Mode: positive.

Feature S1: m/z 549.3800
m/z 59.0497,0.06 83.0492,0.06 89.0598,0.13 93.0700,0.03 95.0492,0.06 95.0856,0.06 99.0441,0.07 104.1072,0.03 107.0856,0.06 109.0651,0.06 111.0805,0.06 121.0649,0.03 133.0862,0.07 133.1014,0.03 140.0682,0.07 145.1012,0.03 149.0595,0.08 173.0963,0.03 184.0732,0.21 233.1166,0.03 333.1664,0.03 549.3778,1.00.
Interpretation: By mass alone: 145.1012 C11H13+, 133.1014 C10H13+, 133.0862 C6H13O3+, 109.0651 C7H9O+, 107.0856 C8H11+, 104.1072 C5H14NO+, 95.0856 C7H11+, 93.0700 C7H9+, 89.0598 C4H9O2+, 59.0497 C3H7O+. Commonly read as 133.0862 (polyethylene glycol unit), 104.1072 (choline), 89.0598 (polyethylene glycol unit), though other structures fit. Elutes at 3.2 min.

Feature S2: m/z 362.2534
m/z 59.0496,0.21[C3H7O+] 67.0546,0.25[C5H7+] 81.0700,0.43[C6H9+] 83.0493,0.23[C5H7O+] 93.0700,0.41[C7H9+] 95.0856,0.51[C7H11+] 99.0441,0.26[C5H7O2+] 105.0699,0.27[C8H9+] 107.0856,0.36[C8H11+] 109.1012,0.42[C8H13+] 119.0856,0.26[C9H11+] 121.1012,0.27[C9H13+] 123.0804,1.00[C8H11O+] 125.0962,0.31[C8H13O+] 133.1011,0.28[C10H13+] 135.1167,0.23[C10H15+] 141.0909,0.21[C8H13O2+] 149.0598,0.33[C9H9O2+] 153.0182,0.26[C7H5O4+] 155.1067,0.22[C9H15O2+] 193.1222,0.25[C12H17O2+ loss of C6H19NO4] 291.1948,0.33[C18H27O3+ loss of H9NO3].
Interpretation: Best ion formula, uncertain: C18H36NO6+. Elutes at 3.2 min.
Possible structures for C18H32O6 [M+NH4]+ (probability): FA 18:2+4O, CCC(O)C1CC(O)C(C=CC(O)CCCCCCCC(=O)O)O1, p=13%; delta14-9-PhytoF, CCC(O)C=CC(O)C1CC(O)C(CCCCCCCC(=O)O)O1, p=10%; delta10-13-PhytoF, CCC1OC(C(O)C=CC(O)CCCCCCCC(=O)O)CC1O, p=7%; something else, p=70%

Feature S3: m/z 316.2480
m/z 59.0496,0.13[C3H7O+] 73.0287,0.08[C3H5O2+] 81.0700,0.05[C6H9+] 83.0858,0.04 91.0545,0.03 93.0699,0.11[C7H9+] 95.0857,0.05[C7H11+] 105.0335,0.26[C7H5O+] 109.1012,0.03 111.0804,0.07[C7H11O+] 125.0960,0.03 135.1165,0.03 149.0598,1.00[C9H9O2+ loss of C8H25NO2] 150.0632,0.13 163.0754,0.06[C10H11O2+ loss of C7H23NO2] 175.0754,0.03 193.0859,0.05 209.0598,0.12 253.0857,0.11.
Interpretation: Best ion formula, uncertain: C17H34NO4+. A better scan would help confirm this. Elutes at 3.2 min.

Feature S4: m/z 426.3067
m/z 59.0496,0.19[C3H7O+] 89.0598,0.05[C4H9O2+] 99.0442,0.04[C5H7O2+] 101.0234,0.10[C4H5O3+] 101.0598,0.77[C5H9O2+] 102.0631,0.04 105.0335,0.22[C7H5O+] 113.0597,0.06[C6H9O2+] 117.0911,0.04[C6H13O2+] 141.0546,0.05[C7H9O3+] 145.0495,0.04[C6H9O4+] 149.0598,1.00[C9H9O2+] 159.0653,0.20[C7H11O4+] 163.0754,0.21[C10H11O2+] 193.0858,0.09[C11H13O3+] 275.1284,0.04 351.1440,0.05.
Interpretation: C20H44NO8+; most likely C20H40O8 as [M+NH4]+. No structure assigned. A better scan would help confirm this. Elutes at 3.2 min.
Possible structures for C20H40O8 [M+NH4]+ (probability): CC(=O)OCC(C)OCC(C)OCC(C)OCC(C)OCC(C)OCC(C)O (in silico), p=9%; CC(=O)OC(C)COC(C)COC(C)COC(C)COC(C)COC(C)CO (in silico), p=3%; something else, p=88%

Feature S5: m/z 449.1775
m/z 81.0700,0.01[C6H9+] 91.0542,0.01[C7H7+] 93.0701,0.01[C7H9+] 95.0492,0.01[C6H7O+] 105.0700,0.01[C8H9+] 107.0855,0.01[C8H11+] 109.1012,0.01[C8H13+] 121.1011,0.01[C9H13+] 131.0856,0.04[C10H11+] 132.0888,0.01 133.0648,0.05[C9H9O+] 133.1011,0.02[C10H13+] 134.0682,0.03 140.0681,0.03 149.0595,0.01[C9H9O2+] 149.0962,0.04[C10H13O+] 191.1062,0.01[C12H15O2+] 209.1174,0.02[C12H17O3+] 233.0787,0.02[C11H14NaO4+] 333.0943,0.14[C15H18NaO7+ loss of C6H12O2] 334.0976,0.03 449.1784,1.00[C21H30NaO9+ (precursor)].
Interpretation: C21H30NaO9+; most likely C21H30O9 as [M+Na]+. No structure assigned. This ion alone may not settle the call. Elutes at 3.2 min.

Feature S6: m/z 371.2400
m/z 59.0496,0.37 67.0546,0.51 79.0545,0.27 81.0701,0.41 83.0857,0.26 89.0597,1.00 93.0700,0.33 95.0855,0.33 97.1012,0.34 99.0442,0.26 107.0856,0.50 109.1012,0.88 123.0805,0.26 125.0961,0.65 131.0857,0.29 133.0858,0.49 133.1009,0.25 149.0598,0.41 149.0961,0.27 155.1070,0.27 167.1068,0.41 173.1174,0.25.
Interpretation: By mass alone: 155.1070 C9H15O2+, 133.1009 C10H13+, 131.0857 C10H11+, 109.1012 C8H13+, 107.0856 C8H11+, 97.1012 C7H13+, 95.0855 C7H11+, 93.0700 C7H9+, 89.0597 C4H9O2+, 83.0857 C6H11+, 81.0701 C6H9+, 79.0545 C6H7+, 67.0546 C5H7+, 59.0496 C3H7O+. Commonly read as 89.0597 (polyethylene glycol unit), though other structures fit. Elutes at 3.2 min.

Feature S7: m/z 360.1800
m/z 59.0496,0.49[C3H7O+] 75.0444,0.20[C3H7O2+] 81.0701,0.24[C6H9+] 83.0493,0.16[C5H7O+] 93.0698,0.31[C7H9+] 95.0492,0.19[C6H7O+] 95.0855,0.32[C7H11+] 99.0443,0.19[C5H7O2+] 105.0336,0.57[C7H5O+] 105.0698,0.17[C8H9+] 107.0856,0.31[C8H11+] 109.0647,0.17[C7H9O+] 109.1013,0.24[C8H13+] 119.0855,0.18[C9H11+] 121.1014,0.19[C9H13+] 125.0962,0.22[C8H13O+] 133.1013,0.20[C10H13+] 137.0964,0.26[C9H13O+] 149.0598,1.00[C9H9O2+] 153.0910,0.17[C9H13O2+] 163.0754,0.64[C10H11O2+ loss of C10H15NO3] 163.1120,0.16[C11H15O+ loss of C9H11NO4].
Interpretation: Best ion formula, uncertain: C20H26NO5+. Elutes at 3.2 min.

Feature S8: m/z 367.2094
m/z 59.0496,0.05[C3H7O+] 71.0495,0.05[C4H7O+] 81.0701,0.06[C6H9+] 85.0649,0.06[C5H9O+] 93.0701,0.08[C7H9+] 95.0490,0.05[C6H7O+] 95.0856,0.07[C7H11+] 99.0441,0.13[C5H7O2+] 105.0336,0.28[C7H5O+] 107.0855,0.07[C8H11+] 109.1012,0.07[C8H13+] 119.0856,0.05[C9H11+] 121.1014,0.06[C9H13+] 123.0803,0.08[C8H11O+] 133.1012,0.05[C10H13+] 145.1012,0.05[C11H13+] 149.0598,1.00[C9H9O2+] 150.0631,0.08 193.0855,0.08[C11H13O3+ loss of C9H18O3] 193.1217,0.06[C12H17O2+ loss of C8H14O4] 211.1325,0.08[C12H19O3+ loss of C8H12O3] 367.2091,0.27[C20H31O6+ (precursor)].
Interpretation: Best ion formula, uncertain: C20H31O6+. A better scan would help confirm this. Elutes at 3.2 min.

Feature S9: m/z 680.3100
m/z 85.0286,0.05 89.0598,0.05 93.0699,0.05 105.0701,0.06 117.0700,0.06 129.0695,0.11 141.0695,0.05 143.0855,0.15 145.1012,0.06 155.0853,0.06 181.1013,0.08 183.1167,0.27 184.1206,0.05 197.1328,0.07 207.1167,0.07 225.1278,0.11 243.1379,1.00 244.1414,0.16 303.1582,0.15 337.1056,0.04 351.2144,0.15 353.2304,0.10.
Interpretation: By mass alone: 155.0853 C12H11+, 145.1012 C11H13+, 143.0855 C11H11+, 141.0695 C11H9+, 129.0695 C10H9+, 117.0700 C9H9+, 105.0701 C8H9+. Elutes at 3.2 min.

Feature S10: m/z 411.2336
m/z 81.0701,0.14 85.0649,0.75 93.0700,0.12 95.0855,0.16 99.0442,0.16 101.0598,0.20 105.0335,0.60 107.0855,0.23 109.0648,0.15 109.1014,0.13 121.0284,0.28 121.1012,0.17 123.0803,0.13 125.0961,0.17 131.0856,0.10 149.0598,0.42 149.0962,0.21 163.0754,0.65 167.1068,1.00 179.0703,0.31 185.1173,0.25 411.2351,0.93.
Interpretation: Candidate ion formulas, none certain: C17H35N2O9+, score 0.31. By mass alone: 131.0856 C10H11+, 121.1012 C9H13+, 109.1014 C8H13+, 107.0855 C8H11+, 95.0855 C7H11+, 93.0700 C7H9+, 81.0701 C6H9+. Elutes at 3.2 min.

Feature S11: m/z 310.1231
m/z 71.0131,0.15 82.9894,0.04[H4O3P+] 100.0216,0.52[C4H6NS+] 116.0165,0.39[C4H6NOS+ loss of C8H19O3P] 118.0321,0.46[C4H8NOS+ loss of C8H17O3P] 166.9563,1.00[C3H4O4PS+ loss of C9H21N] 167.9596,0.04 197.9983,0.03 223.0190,0.06[C7H12O4PS+ loss of C5H13N] 254.0610,0.04.
Interpretation: C12H25NO4PS+; most likely C12H24NO4PS as [M+H]+. No structure assigned. Elutes at 3.2 min.

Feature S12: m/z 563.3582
m/z 55.0548,0.06[C4H7+] 59.0497,0.10[C3H7O+] 81.0336,0.08[C5H5O+] 81.0701,0.07[C6H9+] 83.0493,0.07[C5H7O+] 85.0649,0.06[C5H9O+] 89.0599,0.16 93.0700,0.08[C7H9+] 95.0491,0.10[C6H7O+] 95.0857,0.06[C7H11+] 99.0441,0.09[C5H7O2+] 107.0858,0.09[C8H11+] 109.0649,0.08[C7H9O+] 117.0701,0.04[C9H9+] 121.0649,0.04[C8H9O+] 125.0965,0.10[C8H13O+] 133.0862,0.09 140.0687,0.05 143.0854,0.04[C11H11+] 187.1126,0.10[C13H15O+] 447.2725,0.12[C26H39O6+ loss of C6H12O2] 563.3564,1.00[C32H51O8+ (precursor)].
Interpretation: Best ion formula, uncertain: C32H51O8+. Elutes at 3.2 min.
Possible structures for C32H50O8 [M+H]+ (probability): C=C1C=C(C)C(C)(O)CC(O)CC(=O)C(O)C(O)C(C)CC(C)OC(=O)C(C)=CCCC=CC2OC2CC(C)C1, p=19%; something else, p=81%

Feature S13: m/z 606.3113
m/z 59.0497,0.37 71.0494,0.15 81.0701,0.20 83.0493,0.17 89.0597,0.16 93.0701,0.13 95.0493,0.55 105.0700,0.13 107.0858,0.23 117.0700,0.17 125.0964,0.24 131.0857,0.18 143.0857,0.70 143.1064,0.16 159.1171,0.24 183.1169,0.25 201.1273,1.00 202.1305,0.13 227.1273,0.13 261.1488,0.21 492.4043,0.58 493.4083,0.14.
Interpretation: By mass alone: 159.1171 C12H15+, 143.0857 C11H11+, 131.0857 C10H11+, 125.0964 C8H13O+, 117.0700 C9H9+, 107.0858 C8H11+, 105.0700 C8H9+, 93.0701 C7H9+, 89.0597 C4H9O2+, 83.0493 C5H7O+, 81.0701 C6H9+, 71.0494 C4H7O+, 59.0497 C3H7O+. Commonly read as 89.0597 (polyethylene glycol unit), though other structures fit. Elutes at 3.2 min.

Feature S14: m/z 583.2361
m/z 79.0544,0.12[C6H7+] 81.0701,0.13[C6H9+] 91.0542,0.12[C7H7+] 95.0492,0.46[C6H7O+] 117.0699,0.29[C9H9+] 121.0647,0.11[C8H9O+] 128.0621,0.11[C10H8+•] 129.0701,0.11[C10H9+] 131.0855,0.21[C10H11+] 143.0856,1.00[C11H11+] 144.0888,0.13 155.0856,0.14[C12H11+] 157.1014,0.14[C12H13+] 159.1170,0.23[C12H15+] 183.1170,0.19[C14H15+] 201.1275,0.46[C14H17O+] 283.1299,0.15[C16H20NaO3+] 343.1518,0.20[C18H24NaO5+] 403.1729,0.26[C20H28NaO7+ loss of C6H12O6] 463.1938,0.30 523.2148,0.45[C24H36NaO11+ loss of C2H4O2] 583.2363,0.68[C26H40NaO13+ (precursor)].
Interpretation: Best ion formula, uncertain: C26H40NaO13+. Elutes at 3.2 min.

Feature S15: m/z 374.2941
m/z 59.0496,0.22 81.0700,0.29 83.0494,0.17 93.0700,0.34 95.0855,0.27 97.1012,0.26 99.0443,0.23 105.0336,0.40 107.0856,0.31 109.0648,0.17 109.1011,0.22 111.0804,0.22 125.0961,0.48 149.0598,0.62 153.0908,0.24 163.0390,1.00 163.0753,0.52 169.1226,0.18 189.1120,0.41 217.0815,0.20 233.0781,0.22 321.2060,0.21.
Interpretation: By mass alone: 169.1226 C10H17O2+, 109.1011 C8H13+, 107.0856 C8H11+, 99.0443 C5H7O2+, 97.1012 C7H13+, 95.0855 C7H11+, 93.0700 C7H9+, 83.0494 C5H7O+, 81.0700 C6H9+, 59.0496 C3H7O+. Elutes at 3.2 min.

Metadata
MS platform: Q Exactive
Study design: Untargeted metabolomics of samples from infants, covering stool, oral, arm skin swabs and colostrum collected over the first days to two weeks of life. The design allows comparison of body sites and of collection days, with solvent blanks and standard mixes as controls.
Run details: run type: medium control; extract: ethanol-water (9:1); method: C18 reverse phase, positive ESI, Q Exactive
